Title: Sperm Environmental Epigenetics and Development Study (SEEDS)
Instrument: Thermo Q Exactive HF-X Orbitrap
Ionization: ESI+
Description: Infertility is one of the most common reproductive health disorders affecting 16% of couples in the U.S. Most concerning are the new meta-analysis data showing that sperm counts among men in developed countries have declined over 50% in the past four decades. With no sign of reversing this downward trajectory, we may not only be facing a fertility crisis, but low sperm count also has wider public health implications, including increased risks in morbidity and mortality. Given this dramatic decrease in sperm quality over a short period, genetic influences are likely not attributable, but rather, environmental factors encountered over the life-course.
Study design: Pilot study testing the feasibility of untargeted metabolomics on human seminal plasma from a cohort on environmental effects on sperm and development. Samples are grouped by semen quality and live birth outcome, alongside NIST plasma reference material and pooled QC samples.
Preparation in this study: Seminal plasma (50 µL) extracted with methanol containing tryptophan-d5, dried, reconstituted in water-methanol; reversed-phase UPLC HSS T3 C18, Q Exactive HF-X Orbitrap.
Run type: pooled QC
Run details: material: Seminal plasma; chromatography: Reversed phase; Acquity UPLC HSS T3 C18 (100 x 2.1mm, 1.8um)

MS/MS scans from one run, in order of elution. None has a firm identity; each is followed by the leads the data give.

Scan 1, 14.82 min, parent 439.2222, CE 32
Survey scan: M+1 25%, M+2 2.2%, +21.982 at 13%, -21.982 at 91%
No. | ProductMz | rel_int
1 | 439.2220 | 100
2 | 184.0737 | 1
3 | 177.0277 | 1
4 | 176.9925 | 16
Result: Ion formula probably C21H37NaO6P+. (p = 0.81).
Fragment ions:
  176.9925 C3H7NaO5P+
  439.2220 C21H37NaO6P+ (precursor)

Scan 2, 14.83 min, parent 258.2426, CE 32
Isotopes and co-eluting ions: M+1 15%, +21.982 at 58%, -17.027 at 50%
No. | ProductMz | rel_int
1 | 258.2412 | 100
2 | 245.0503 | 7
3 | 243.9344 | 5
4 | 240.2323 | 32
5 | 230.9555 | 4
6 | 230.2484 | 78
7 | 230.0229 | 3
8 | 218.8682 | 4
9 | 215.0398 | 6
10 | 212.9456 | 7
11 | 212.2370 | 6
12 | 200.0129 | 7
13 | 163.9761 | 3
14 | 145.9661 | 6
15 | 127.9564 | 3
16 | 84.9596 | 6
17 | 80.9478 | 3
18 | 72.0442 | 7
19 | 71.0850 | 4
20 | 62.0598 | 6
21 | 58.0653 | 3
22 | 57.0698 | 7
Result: Precursor loses H2O to 240.2323, CO to 230.2484. Candidate ion formulas, none certain: C15H32NO2+, score 0.95. If right, neutral C15H31NO2, [M+H]+. Assuming C15H32NO2+: peaks explained: 240.2323 C15H30NO+, 230.2484 C14H32NO+, 212.2370 C14H30N+, 72.0442 C3H6NO+, 71.0850 C5H11+, 62.0598 C2H8NO+, 58.0653 C3H8N+, 57.0698 C4H9+.

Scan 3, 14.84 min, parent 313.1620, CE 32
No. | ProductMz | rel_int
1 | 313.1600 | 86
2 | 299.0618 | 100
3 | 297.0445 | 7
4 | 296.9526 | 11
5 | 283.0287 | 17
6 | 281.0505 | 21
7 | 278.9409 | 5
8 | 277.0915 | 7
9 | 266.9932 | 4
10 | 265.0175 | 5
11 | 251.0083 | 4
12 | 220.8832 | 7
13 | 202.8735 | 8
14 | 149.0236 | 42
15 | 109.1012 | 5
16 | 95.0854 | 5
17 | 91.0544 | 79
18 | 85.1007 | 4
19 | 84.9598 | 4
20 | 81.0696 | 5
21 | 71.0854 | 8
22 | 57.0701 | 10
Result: Small ions: 109.1012 C8H13+, 91.0544 C7H7+, 71.0854 C5H11+, 57.0701 C4H9+. Commonly read as 91.0544 (benzyl or tropylium), though other structures fit. The spectrum may be mixed.

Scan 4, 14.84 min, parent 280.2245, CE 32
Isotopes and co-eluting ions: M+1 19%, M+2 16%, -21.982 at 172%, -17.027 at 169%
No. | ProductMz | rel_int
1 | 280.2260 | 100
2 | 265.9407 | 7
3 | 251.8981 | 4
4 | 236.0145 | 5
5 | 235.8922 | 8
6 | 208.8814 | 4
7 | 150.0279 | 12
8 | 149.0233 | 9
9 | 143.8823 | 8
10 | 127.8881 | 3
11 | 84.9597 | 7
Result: Composition C15H31NNaO2+; not identified further. Another ion of the same compound would help confirm this.

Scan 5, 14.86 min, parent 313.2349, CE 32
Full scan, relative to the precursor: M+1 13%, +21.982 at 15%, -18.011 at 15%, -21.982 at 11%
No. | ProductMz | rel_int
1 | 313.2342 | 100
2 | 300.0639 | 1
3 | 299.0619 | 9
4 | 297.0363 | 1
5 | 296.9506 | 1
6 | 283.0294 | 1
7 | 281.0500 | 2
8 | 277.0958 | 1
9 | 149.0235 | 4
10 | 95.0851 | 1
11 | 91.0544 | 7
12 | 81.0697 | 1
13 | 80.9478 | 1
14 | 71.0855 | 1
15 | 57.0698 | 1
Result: Small ions: 95.0851 C7H11+, 91.0544 C7H7+, 81.0697 C6H9+, 71.0855 C5H11+, 57.0698 C4H9+. Commonly read as 91.0544 (benzyl or tropylium), though other structures fit.

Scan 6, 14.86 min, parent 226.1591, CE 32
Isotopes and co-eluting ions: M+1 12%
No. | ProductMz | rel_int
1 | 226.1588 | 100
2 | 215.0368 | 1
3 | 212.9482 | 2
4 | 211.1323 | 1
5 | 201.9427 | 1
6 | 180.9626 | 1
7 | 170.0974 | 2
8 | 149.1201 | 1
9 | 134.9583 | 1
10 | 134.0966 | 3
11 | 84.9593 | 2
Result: Composition C16H20N+; not identified further.

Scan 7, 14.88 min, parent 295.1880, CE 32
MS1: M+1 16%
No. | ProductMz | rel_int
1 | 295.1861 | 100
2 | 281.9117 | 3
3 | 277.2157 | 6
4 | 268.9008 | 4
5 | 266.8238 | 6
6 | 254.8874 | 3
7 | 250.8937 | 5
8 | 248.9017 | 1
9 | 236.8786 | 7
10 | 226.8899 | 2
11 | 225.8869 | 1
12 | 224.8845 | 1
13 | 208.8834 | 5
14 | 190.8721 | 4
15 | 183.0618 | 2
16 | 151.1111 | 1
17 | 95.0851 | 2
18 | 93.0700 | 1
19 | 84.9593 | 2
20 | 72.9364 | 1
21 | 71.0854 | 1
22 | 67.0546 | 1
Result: Likely inorganic or metal-containing ion. (p = 0.80)

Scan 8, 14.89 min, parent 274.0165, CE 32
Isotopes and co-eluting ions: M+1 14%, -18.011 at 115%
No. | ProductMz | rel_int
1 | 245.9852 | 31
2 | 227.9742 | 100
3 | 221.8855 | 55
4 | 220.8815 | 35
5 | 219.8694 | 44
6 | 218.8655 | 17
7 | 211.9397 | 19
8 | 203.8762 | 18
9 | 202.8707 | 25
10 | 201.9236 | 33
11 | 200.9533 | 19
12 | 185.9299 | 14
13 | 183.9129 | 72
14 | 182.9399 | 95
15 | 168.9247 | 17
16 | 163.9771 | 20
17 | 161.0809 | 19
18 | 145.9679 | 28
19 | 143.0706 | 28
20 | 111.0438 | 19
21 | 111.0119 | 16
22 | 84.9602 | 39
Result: Likely inorganic or metal-containing ion. (p = 0.80)

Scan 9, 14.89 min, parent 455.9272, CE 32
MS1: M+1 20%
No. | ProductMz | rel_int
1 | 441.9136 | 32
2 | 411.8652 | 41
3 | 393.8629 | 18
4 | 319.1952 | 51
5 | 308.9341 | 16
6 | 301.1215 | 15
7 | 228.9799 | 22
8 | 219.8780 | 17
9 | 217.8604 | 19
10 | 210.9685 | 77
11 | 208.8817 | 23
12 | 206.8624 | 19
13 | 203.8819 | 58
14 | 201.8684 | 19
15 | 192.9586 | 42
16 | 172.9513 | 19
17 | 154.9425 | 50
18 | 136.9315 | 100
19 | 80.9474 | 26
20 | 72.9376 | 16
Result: Likely inorganic or metal-containing ion. (p = 0.80)

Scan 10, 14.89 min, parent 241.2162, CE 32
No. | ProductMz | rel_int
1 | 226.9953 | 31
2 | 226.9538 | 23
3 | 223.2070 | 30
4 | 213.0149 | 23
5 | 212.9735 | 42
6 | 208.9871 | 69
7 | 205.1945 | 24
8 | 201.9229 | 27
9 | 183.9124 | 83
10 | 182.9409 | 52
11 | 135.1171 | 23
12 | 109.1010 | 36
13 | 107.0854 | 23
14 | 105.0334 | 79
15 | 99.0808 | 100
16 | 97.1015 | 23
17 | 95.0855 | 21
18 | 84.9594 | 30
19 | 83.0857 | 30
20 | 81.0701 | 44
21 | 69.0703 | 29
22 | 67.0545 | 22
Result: Small ions: 109.1010 C8H13+, 99.0808 C6H11O+, 97.1015 C7H13+, 95.0855 C7H11+, 83.0857 C6H11+, 81.0701 C6H9+, 69.0703 C5H9+, 67.0545 C5H7+. The spectrum may be mixed.

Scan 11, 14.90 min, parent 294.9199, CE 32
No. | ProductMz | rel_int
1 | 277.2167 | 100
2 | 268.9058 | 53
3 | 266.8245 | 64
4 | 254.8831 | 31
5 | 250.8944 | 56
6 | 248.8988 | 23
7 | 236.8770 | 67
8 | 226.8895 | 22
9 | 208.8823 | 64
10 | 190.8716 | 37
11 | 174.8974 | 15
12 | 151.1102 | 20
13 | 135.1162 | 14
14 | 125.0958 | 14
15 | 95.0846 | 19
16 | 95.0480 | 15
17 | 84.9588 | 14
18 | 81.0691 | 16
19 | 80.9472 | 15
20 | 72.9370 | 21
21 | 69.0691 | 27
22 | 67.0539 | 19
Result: Likely inorganic or metal-containing ion. (p = 0.80) The spectrum may be mixed.

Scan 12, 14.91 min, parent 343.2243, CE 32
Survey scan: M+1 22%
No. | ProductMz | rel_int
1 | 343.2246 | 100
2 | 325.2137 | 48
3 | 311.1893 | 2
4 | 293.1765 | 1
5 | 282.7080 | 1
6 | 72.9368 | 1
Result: Ion formula probably C20H32NaO3+. (p = 0.83).
Fragment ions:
  325.2137 C20H30NaO2+ (H2O lost)
  343.2246 C20H32NaO3+ (precursor)
Chance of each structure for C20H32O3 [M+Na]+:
  13% C=CC(C)(O)CCC1C(=C)CCC2C(C)(C(=O)O)CCCC12C
  87% other

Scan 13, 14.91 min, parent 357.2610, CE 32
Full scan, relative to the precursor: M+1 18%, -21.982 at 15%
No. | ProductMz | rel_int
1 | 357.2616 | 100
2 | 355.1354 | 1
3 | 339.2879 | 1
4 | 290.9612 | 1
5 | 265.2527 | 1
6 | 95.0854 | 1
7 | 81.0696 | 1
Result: Tentatively 2-[2-[2-(2-decoxyethoxy)ethoxy]ethoxy]ethanol, CCCCCCCCCCOCCOCCOCCOCCO or a related isomer (C18H38O5, [M+Na]+). Likely class: Organooxygen compounds. Another ion of the same compound would help confirm this. (p = 0.64).
Fragment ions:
  81.0696 C6H9+
  95.0854 C7H11+
  265.2527 C18H33O+ (H5NaO4 lost)
  357.2616 C18H38NaO5+ (precursor)

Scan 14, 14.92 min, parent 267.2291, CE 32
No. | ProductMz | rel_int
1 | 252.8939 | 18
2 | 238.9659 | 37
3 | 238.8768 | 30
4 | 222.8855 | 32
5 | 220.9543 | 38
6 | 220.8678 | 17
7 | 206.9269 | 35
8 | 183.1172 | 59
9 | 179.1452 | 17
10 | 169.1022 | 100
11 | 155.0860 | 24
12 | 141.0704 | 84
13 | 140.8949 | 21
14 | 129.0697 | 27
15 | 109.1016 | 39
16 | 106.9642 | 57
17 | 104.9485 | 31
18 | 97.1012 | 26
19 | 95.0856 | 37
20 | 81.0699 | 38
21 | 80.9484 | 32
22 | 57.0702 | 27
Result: Small ions: 57.0702 C4H9+. The spectrum may be mixed.

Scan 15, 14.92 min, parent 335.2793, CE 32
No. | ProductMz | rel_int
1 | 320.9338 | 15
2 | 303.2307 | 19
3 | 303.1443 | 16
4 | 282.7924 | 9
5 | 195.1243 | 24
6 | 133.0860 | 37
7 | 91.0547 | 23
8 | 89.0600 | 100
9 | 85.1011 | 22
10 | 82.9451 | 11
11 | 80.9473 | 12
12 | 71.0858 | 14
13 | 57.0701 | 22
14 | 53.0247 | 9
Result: Tentatively 2-[2-[2-(2-decoxyethoxy)ethoxy]ethoxy]ethanol, CCCCCCCCCCOCCOCCOCCOCCO or a related isomer (C18H38O5, [M+H]+). Likely class: Organooxygen compounds. (p = 0.65) The spectrum may be mixed.
Fragment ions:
  57.0701 C4H9+
  71.0858 C5H11+
  85.1011 C6H13+
  91.0547 C7H7+
Chance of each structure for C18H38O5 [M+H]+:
  65% 2-[2-[2-(2-decoxyethoxy)ethoxy]ethoxy]ethanol, CCCCCCCCCCOCCOCCOCCOCCO
  35% other

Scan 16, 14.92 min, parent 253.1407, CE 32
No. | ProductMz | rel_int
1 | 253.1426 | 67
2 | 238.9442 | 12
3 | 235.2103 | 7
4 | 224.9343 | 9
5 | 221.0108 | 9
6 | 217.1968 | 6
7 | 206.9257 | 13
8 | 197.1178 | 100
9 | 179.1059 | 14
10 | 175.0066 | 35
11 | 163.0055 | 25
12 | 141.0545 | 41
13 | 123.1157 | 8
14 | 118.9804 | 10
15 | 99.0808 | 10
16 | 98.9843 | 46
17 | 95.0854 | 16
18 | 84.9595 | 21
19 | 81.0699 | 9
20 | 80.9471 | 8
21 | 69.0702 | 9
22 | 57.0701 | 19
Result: Small ions: 99.0808 C6H11O+, 95.0854 C7H11+, 81.0699 C6H9+, 69.0702 C5H9+, 57.0701 C4H9+. The spectrum may be mixed.

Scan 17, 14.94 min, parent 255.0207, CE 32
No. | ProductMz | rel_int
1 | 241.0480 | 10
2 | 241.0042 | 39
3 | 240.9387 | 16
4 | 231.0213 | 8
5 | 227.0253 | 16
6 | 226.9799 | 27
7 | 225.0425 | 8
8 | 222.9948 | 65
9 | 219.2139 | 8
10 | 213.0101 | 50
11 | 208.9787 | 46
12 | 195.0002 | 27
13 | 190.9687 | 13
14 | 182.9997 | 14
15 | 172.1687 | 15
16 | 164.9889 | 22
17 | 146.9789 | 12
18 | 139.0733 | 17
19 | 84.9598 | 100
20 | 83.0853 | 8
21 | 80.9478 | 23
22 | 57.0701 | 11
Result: Reads as calcium adduct ion (CaC6H15O6S+). (p = 0.57) The spectrum may be mixed.

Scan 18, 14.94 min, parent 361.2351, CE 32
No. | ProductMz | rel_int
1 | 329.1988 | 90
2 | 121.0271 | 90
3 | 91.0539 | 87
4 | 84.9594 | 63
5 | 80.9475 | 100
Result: Composition C20H34NaO4+; not identified further. Another ion of the same compound would help confirm this. The spectrum may be mixed.

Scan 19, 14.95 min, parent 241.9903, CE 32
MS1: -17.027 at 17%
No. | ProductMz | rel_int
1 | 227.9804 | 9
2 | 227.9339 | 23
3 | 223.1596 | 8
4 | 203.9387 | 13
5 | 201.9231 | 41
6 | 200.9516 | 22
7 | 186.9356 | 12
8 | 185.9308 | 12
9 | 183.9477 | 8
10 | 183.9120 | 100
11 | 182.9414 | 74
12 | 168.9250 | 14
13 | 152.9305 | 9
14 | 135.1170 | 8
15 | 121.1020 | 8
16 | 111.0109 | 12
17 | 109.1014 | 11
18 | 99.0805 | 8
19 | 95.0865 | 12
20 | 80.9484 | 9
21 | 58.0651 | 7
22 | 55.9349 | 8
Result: Likely inorganic or metal-containing ion. (p = 0.80)

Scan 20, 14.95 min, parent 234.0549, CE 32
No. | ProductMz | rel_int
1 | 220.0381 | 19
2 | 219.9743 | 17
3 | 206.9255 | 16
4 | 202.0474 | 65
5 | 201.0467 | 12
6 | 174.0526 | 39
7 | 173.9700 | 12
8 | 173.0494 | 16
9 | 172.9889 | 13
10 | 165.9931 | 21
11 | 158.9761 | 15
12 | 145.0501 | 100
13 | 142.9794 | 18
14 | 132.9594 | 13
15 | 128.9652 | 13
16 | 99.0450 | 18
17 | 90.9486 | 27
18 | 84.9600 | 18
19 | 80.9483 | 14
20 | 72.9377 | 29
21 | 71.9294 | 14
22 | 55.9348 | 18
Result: Small ions: 145.0501 C6H9O4+. The spectrum may be mixed.

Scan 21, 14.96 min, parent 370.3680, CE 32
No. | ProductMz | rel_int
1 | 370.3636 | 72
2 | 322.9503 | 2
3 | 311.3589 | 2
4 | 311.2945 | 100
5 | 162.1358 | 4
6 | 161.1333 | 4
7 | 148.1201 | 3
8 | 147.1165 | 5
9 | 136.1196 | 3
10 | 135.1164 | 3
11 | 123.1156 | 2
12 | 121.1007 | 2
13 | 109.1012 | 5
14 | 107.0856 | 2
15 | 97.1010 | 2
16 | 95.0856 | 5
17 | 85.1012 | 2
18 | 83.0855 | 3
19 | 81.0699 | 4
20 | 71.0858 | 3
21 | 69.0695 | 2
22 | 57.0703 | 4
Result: Precursor loses C3H9N to 311.2945. Candidate ion formulas, none certain: C23H48NO2+, score 0.86. If right, neutral C23H47NO2, [M+H]+. Assuming C23H48NO2+: assigned ions: 311.2945 C20H39O2+, 161.1333 C12H17+, 147.1165 C11H15+, 109.1012 C8H13+, 95.0856 C7H11+, 81.0699 C6H9+. The spectrum may be mixed.

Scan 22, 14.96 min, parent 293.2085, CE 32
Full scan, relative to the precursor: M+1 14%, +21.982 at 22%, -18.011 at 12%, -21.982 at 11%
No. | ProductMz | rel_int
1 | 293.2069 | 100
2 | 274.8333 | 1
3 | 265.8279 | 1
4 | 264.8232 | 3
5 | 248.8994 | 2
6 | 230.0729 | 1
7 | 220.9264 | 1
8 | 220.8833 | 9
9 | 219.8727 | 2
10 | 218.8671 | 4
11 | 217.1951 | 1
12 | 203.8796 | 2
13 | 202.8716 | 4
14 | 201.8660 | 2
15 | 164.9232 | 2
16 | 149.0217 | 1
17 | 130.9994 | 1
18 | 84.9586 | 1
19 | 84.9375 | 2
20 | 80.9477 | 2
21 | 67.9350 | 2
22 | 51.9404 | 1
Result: Likely inorganic or metal-containing ion. (p = 0.80)
